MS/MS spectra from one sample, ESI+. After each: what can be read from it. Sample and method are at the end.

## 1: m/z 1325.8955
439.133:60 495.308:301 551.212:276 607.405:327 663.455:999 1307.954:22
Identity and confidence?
Ion formula C84H127O8P2+; adduct and structure open. Another ion of the same compound would help confirm this. Much of the strong signal is not assigned to this ion. Observed at 21.6 min.

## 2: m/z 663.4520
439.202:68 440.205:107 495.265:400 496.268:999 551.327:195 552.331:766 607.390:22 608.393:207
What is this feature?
Ion formula C42H64O4P+; adduct and structure open. Much of the strong signal is not assigned to this ion. Observed at 21.7 min.

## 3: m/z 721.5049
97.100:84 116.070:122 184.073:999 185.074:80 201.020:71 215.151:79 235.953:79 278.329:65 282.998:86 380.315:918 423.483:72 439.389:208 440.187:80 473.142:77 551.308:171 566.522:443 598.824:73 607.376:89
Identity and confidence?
By mass alone: 116.070 C5H10NO2+, 97.100 C7H13+. No confident formula. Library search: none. Observed at 21.7 min.

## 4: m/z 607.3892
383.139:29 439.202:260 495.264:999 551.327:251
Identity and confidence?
Ion C38H56O4P+, likely [M+H]+ of C38H55O4P; structure open. Class: Organic phosphoric acids and derivatives. (p = 0.88). Observed at 21.8 min.
Annotated peaks: 439.202 C26H32O4P+; 495.264 C30H40O4P+; 551.327 C34H48O4P+ (loss of C4H8)
Ranked candidates for C38H55O4P [M+H]+: CC(C)(C)c1ccc(OP(=O)(Oc2ccc(C(C)(C)C)cc2C(C)(C)C)Oc2ccc(C(C)(C)C)cc2C(C)(C)C)cc1 (in silico) (0.16); (2-tert-butylphenyl) bis(2,4-ditert-butylphenyl) phosphate, CC(C)(C)c1ccc(OP(=O)(Oc2ccccc2C(C)(C)C)Oc2ccc(C(C)(C)C)cc2C(C)(C)C)c(C(C)(C)C)c1 (0.04); none of these (0.80)

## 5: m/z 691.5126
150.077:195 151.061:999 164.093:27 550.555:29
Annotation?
By mass alone: 151.061 C6H7N4O+, 150.077 C6H8N5+. No confident formula. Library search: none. Observed at 21.8 min.

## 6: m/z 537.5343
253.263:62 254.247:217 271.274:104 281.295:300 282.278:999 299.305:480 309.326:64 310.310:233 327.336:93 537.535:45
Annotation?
[M+H]+ of C34H68N2O2; a weak lead is N-[2-(hexadecanoylamino)ethyl]hexadecanamide, CCCCCCCCCCCCCCCC(=O)NCCNC(=O)CCCCCCCCCCCCCCC or something close to it. (p = 0.57). Observed at 21.8 min.
Annotated peaks: 253.263 C16H33N2+; 254.247 C16H32NO+; 271.274 C16H35N2O+; 281.295 C18H37N2+; 282.278 C18H36NO+; 299.305 C18H39N2O+; 309.326 C20H41N2+; 310.310 C20H40NO+; 327.336 C20H43N2O+; 537.535 C34H69N2O2+ (precursor)
Ranked candidates for C34H68N2O2 [M+H]+: N-[2-(hexadecanoylamino)ethyl]hexadecanamide, CCCCCCCCCCCCCCCC(=O)NCCNC(=O)CCCCCCCCCCCCCCC (0.57); CCCCCCCCCCCCCCCCCC(=O)NCCNC(=O)CCCCCCCCCCCCC (in silico) (0.04); none of these (0.39)

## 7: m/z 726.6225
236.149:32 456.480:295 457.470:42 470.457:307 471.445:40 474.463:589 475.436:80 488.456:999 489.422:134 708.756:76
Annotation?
Ion C43H84NO7+, likely [M+H]+ of C43H83NO7; structure open. This scan alone may not settle the call. (p = 0.93). Observed at 21.9 min.
Annotated peaks: 470.457 C29H60NO3+; 475.436 C28H59O5+; 488.456 C33H60O2+•

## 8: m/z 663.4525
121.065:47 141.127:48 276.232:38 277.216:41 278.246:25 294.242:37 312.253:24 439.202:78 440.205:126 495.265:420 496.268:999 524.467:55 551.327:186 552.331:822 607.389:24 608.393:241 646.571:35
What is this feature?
Ion formula C42H64O4P+; adduct and structure open. Observed at 21.9 min.

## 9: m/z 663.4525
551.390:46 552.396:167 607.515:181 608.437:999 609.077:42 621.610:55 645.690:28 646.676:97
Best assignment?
Ion formula C42H64O4P+; adduct and structure open. This scan alone may not settle the call. Observed at 21.9 min.

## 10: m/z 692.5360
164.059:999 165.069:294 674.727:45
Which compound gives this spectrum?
Ranked ion formulas (unconfirmed): C41H75NO5P+ (score 0.17, explains 75%). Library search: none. Observed at 21.9 min.

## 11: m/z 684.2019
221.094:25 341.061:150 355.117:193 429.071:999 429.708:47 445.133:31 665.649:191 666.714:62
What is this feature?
Likely siloxane background ion. This scan alone may not settle the call. (p = 0.93). Observed at 22.0 min.

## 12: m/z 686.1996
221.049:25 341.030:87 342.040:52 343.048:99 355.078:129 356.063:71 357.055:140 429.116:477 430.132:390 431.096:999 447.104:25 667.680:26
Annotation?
Likely siloxane background ion. This scan alone may not settle the call. (p = 0.93). Observed at 22.0 min.

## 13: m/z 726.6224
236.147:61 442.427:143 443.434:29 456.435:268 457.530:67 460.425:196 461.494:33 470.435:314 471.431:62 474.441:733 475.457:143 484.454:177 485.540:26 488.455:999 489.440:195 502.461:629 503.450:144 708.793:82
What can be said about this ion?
Ion formula C43H84NO7+; adduct and structure open. This scan alone may not settle the call. Observed at 22.0 min.

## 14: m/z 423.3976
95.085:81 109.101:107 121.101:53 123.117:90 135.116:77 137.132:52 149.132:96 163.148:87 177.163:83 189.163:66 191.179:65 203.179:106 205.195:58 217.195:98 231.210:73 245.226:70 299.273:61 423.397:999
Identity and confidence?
Ion formula probably C31H51+. (p = 0.81). Observed at 22.1 min.
Annotated peaks: 95.085 C7H11+; 109.101 C8H13+; 121.101 C9H13+; 123.117 C9H15+; 135.116 C10H15+; 137.132 C10H17+; 149.132 C11H17+; 163.148 C12H19+; 177.163 C13H21+; 189.163 C14H21+; 191.179 C14H23+; 203.179 C15H23+; 205.195 C15H25+; 217.195 C16H25+; 231.210 C17H27+; 245.226 C18H29+; 299.273 C22H35+; 423.397 C31H51+ (precursor)

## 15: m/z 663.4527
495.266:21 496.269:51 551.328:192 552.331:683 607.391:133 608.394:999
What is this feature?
Ion C42H64O4P+, likely [M+H]+ of C42H63O4P; structure open. Observed at 22.1 min.

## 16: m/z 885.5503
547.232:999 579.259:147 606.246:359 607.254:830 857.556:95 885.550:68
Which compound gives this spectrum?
[M+H]+ of C55H72N4O6; a weak lead is Pheophytin-b, C=Cc1c(C)c2cc3nc(c4c5[nH]c(cc6nc(cc1[nH]2)C(C=O)=C6CC)c(C)c5C(=O)C4C(=O)OC)C(CCC(=O)OCC=C(C)CCCC(C)CCCC(C)CCCC(C)C)C3C or something close to it. (p = 0.67). Observed at 22.1 min.
Annotated peaks: 547.232 C33H31N4O4+; 579.259 C34H35N4O5+; 606.246 C35H34N4O6+•; 607.254 C35H35N4O6+; 857.556 C54H73N4O5+ (loss of CO); 885.550 C55H73N4O6+ (precursor)
Ranked candidates for C55H72N4O6 [M+H]+: Pheophytin-b, C=Cc1c(C)c2cc3nc(c4c5[nH]c(cc6nc(cc1[nH]2)C(C=O)=C6CC)c(C)c5C(=O)C4C(=O)OC)C(CCC(=O)OCC=C(C)CCCC(C)CCCC(C)CCCC(C)C)C3C (0.67); none of these (0.33)

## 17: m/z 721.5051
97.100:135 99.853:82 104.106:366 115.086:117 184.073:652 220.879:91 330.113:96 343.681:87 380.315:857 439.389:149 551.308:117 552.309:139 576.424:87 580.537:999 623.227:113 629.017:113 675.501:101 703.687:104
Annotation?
Precursor loses CH2O2 to 675.501. By mass alone: 115.086 C5H11N2O+, 104.106 C5H14NO+. No confident formula. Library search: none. Observed at 22.1 min.

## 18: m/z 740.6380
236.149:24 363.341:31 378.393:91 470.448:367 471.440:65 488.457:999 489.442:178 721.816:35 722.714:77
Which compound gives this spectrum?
Ion formula probably C44H86NO7+. This scan alone may not settle the call. (p = 0.82). Observed at 22.2 min.
Annotated peaks: 471.440 C29H59O4+; 488.457 C33H60O2+•

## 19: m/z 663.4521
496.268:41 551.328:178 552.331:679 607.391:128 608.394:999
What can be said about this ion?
Ion C42H64O4P+, likely [M+H]+ of C42H63O4P; structure open. Observed at 22.2 min.

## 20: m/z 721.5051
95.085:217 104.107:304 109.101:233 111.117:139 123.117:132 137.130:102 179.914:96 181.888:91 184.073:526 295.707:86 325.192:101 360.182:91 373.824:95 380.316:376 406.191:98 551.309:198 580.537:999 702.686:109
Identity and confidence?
By mass alone: 123.117 C9H15+, 111.117 C8H15+, 109.101 C8H13+, 104.107 C5H14NO+, 95.085 C7H11+. No confident formula. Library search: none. Observed at 22.3 min.

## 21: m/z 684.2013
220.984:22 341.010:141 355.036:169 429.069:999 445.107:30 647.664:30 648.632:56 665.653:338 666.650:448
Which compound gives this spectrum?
Likely siloxane background ion. This scan alone may not settle the call. (p = 0.93). Observed at 22.3 min.

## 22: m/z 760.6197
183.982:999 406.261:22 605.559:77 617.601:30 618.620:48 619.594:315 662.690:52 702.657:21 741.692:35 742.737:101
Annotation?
Ion formula probably C43H87NO7P+. Much of the strong signal is not assigned to this ion. Observed at 22.3 min.

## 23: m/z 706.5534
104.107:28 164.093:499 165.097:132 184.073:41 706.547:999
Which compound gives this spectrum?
By mass alone: 164.093 C7H10N5+, 104.107 C5H14NO+. No confident formula. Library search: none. Observed at 22.3 min.

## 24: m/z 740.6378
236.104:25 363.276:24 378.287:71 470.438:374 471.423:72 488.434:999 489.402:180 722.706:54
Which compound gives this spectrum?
Ion formula C44H86NO7+; adduct and structure open. This scan alone may not settle the call. Observed at 22.4 min.

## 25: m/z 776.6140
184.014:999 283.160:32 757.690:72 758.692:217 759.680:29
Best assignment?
Ion formula probably C43H87NO8P+. This scan alone may not settle the call. Observed at 22.4 min.

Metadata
Source given for the study: soil microbial community
Acquired on: LTQ Orbitrap Velos Pro
Time: 180 min after wet-up
Treatment: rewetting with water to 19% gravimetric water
Material: arid grassland soil
Method: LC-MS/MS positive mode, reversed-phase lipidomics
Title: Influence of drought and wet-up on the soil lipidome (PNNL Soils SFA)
